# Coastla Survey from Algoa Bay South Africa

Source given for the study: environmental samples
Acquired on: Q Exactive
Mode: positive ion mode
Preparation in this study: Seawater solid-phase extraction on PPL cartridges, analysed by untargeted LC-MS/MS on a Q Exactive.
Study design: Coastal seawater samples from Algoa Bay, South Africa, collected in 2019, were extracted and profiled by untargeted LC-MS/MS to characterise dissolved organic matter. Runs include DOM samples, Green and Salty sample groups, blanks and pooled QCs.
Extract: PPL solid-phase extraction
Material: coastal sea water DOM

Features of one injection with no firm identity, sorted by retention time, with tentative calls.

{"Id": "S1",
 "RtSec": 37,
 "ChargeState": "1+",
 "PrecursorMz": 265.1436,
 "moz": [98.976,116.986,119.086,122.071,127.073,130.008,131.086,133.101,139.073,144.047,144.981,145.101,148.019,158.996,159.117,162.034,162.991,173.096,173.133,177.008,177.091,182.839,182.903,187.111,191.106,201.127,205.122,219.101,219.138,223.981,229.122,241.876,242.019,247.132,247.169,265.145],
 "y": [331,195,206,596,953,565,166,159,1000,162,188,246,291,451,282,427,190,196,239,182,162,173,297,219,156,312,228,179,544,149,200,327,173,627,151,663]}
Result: Likely formula C15H20O4 ([M+H]+, ion C15H21O4+).

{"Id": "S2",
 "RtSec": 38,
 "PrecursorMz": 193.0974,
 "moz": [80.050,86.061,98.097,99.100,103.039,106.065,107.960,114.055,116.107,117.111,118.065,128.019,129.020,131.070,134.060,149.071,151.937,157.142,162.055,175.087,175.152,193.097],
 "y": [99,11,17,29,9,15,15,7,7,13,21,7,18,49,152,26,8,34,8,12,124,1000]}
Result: Likely 3-Hydroxycotinine, CN1C(=O)C(O)CC1c1cccnc1 (C10H12N2O2, [M+H]+). (p = 0.72).
Possible structures for C10H12N2O2 [M+H]+ (probability): 3-Hydroxycotinine, CN1C(=O)C(O)CC1c1cccnc1 0.72 | something else 0.28
Assigned peaks: m/z 193.097 C10H13N2O2+ (precursor) | m/z 175.087 C10H11N2O+ (H2O lost) | m/z 162.055 C9H8NO2+ (CH5N lost) | m/z 149.071 C8H9N2O+ (C2H4O lost) | m/z 134.060 C8H8NO+ (C2H5NO lost) | m/z 118.065 C8H8N+ (C2H5NO2 lost) | m/z 114.055 C5H8NO2+ from *C1CC(O)C(=O)N1C | m/z 106.065 C7H8N+ (C3H5NO2 lost) | m/z 86.061 C4H8NO+ (C6H5NO lost) | m/z 80.050 C5H6N+ from *c1cccnc1

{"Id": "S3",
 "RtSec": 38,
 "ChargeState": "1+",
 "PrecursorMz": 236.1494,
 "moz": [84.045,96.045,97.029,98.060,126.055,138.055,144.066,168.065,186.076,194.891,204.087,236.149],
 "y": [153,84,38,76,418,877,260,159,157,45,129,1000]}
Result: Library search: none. No confident formula.

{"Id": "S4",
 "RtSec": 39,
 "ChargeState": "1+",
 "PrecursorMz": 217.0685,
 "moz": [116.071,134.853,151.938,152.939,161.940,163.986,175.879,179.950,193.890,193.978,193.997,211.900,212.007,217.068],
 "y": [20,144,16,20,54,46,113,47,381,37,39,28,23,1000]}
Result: Reads as inorganic or metal-containing ion. A better scan would help confirm this. (p = 0.78)

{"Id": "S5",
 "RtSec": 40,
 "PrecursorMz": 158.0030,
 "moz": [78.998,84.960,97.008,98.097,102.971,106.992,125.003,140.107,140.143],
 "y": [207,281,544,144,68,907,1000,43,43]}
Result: Reads as calcium adduct ion (CaC6H4N3+). (p = 0.67)

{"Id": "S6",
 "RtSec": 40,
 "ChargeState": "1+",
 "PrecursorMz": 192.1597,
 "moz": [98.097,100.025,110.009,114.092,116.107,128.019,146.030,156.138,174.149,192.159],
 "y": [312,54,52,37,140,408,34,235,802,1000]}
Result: Likely Triisopropanolamine, CC(O)CN(CC(C)O)CC(C)O (C9H21NO3, [M+H]+). Likely class: Organonitrogen compounds. (p = 0.84).
Possible structures for C9H21NO3 [M+H]+ (probability): Triisopropanolamine, CC(O)CN(CC(C)O)CC(C)O 0.84 | something else 0.16
Assigned peaks: m/z 192.159 C9H22NO3+ (precursor) | m/z 174.149 C9H20NO2+ (H2O lost) | m/z 156.138 C9H18NO+ (2 H2O lost) | m/z 116.107 C6H14NO+ (C3H8O2 lost) | m/z 114.092 C6H12NO+ (C3H10O2 lost) | m/z 98.097 C6H12N+ (C3H10O3 lost)

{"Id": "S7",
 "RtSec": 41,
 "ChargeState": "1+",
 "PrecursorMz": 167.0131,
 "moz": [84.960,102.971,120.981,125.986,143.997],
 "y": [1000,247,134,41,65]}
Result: Reads as inorganic or metal-containing ion. (p = 0.80)

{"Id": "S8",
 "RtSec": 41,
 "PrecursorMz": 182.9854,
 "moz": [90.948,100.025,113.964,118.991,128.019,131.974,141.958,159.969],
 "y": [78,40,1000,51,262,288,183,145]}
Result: Reads as inorganic or metal-containing ion. A better scan would help confirm this. (p = 0.78)

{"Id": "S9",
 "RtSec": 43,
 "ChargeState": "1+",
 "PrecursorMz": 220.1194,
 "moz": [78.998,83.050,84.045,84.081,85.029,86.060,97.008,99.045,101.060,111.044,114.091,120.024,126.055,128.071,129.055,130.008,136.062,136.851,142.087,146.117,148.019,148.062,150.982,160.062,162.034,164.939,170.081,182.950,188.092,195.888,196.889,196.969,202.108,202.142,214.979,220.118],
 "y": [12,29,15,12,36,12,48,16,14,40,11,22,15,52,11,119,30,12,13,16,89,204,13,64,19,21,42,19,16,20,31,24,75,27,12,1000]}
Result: Tentative composition C10H14N5O+. A better scan would help confirm this.

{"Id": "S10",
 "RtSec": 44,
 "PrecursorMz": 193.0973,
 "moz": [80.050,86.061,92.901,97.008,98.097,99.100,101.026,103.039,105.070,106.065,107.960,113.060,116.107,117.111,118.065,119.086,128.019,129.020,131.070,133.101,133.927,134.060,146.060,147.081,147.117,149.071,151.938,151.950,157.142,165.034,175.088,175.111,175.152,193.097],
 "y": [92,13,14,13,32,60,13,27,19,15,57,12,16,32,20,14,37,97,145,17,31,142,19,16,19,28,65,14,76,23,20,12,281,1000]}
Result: Tentative composition C10H13N2O2+.

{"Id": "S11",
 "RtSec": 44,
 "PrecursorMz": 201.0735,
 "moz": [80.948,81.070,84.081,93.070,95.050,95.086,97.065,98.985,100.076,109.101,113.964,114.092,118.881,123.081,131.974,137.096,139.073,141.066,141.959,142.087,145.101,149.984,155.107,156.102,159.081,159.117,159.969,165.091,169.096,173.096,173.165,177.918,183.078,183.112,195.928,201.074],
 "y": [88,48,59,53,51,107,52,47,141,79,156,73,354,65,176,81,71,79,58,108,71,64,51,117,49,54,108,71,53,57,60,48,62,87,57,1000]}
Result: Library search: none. No confident formula. Fragments with one fitting formula: 141.066 C6H9N2O2+.

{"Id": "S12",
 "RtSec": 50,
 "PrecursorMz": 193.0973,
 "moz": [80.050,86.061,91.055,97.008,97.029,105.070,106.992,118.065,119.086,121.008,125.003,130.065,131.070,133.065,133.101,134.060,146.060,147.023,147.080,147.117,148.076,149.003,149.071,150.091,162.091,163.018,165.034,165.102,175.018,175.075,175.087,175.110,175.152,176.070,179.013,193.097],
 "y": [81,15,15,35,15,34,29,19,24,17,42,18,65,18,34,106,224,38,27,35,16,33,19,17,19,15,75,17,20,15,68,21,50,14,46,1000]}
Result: Tentative composition C10H13N2O2+. The call may need more than this one scan. (p = 0.84).
Possible structures for C10H12N2O2 [M+H]+ (probability): 3-[2-(hydroxyamino)ethyl]-1H-indol-5-ol, ONCCc1c[nH]c2ccc(O)cc12 0.44 | something else 0.56
Assigned peaks: m/z 193.097 C10H13N2O2+ (precursor) | m/z 176.070 C10H10NO2+ (NH3 lost) | m/z 175.087 C10H11N2O+ (H2O lost) | m/z 165.102 C9H13N2O+ (CO lost) | m/z 150.091 C9H12NO+ (HNCO lost) | m/z 149.071 C8H9N2O+ (C2H4O lost) | m/z 148.076 C9H10NO+ (CH3NO lost) | m/z 146.060 C9H8NO+ (CH5NO lost) | m/z 134.060 C8H8NO+ (C2H5NO lost) | m/z 133.065 C9H9O+ (CH4N2O lost) | m/z 130.065 C9H8N+ (CH5NO2 lost) | m/z 119.086 C9H11+ (CH2N2O2 lost) | m/z 118.065 C8H8N+ (C2H5NO2 lost) | m/z 105.070 C8H9+ (C2H4N2O2 lost) | m/z 97.029 C5H5O2+ (C5H8N2 lost) | m/z 91.055 C7H7+ (C3H6N2O2 lost) | m/z 86.061 C4H8NO+ (C6H5NO lost) | m/z 80.050 C5H6N+ (C5H7NO2 lost)

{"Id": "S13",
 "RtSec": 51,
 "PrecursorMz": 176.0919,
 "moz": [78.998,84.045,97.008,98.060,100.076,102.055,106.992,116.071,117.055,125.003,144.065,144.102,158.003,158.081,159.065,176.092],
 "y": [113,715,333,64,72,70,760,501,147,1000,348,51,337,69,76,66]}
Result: Likely formula C7H13NO4 ([M+H]+, ion C7H14NO4+). Much of the strong signal is not assigned to this ion.

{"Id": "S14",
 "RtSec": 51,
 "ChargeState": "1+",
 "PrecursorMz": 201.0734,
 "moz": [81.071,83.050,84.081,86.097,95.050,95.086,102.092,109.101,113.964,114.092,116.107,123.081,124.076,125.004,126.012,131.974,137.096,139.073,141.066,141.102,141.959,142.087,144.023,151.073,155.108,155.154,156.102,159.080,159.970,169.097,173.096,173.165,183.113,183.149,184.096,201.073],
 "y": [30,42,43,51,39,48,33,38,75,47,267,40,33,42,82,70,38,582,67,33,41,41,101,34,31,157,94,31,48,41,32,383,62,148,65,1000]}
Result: Tentative composition C7H14NaO5+. A better scan would help confirm this.

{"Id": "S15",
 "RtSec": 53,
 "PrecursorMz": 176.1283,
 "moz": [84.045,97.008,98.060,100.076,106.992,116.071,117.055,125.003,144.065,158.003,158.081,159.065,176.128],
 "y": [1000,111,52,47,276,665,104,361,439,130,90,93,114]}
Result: Ion formula C8H18NO3+; adduct and structure open. A better scan would help confirm this. (p = 0.91).
Possible structures for C8H18NO3 [M]+ (probability): [(2R)-2-hydroxy-4-methoxy-4-oxobutyl]-trimethylazanium, COC(=O)CC(O)C[N+](C)(C)C 0.24 | something else 0.76
Assigned peaks: m/z 176.128 C8H18NO3+ (precursor) | m/z 117.055 C5H9O3+ (C3H9N lost) | m/z 116.071 C5H10NO2+ (C3H8O lost) | m/z 100.076 C5H10NO+ (C3H8O2 lost) | m/z 98.060 C5H8NO+ (C3H10O2 lost) | m/z 84.045 C4H6NO+ (C4H12O2 lost)

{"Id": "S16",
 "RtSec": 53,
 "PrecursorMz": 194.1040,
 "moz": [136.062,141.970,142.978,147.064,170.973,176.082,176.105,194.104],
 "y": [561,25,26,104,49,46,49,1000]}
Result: Likely formula C8H11N5O ([M+H]+, ion C8H12N5O+). (p = 0.81).
Possible structures for C8H11N5O [M+H]+ (probability): CC(O)Cn1cnc2c(N)ncnc21 0.13 | something else 0.87
Assigned peaks: m/z 194.104 C8H12N5O+ (precursor) | m/z 136.062 C5H6N5+ (C3H6O lost)
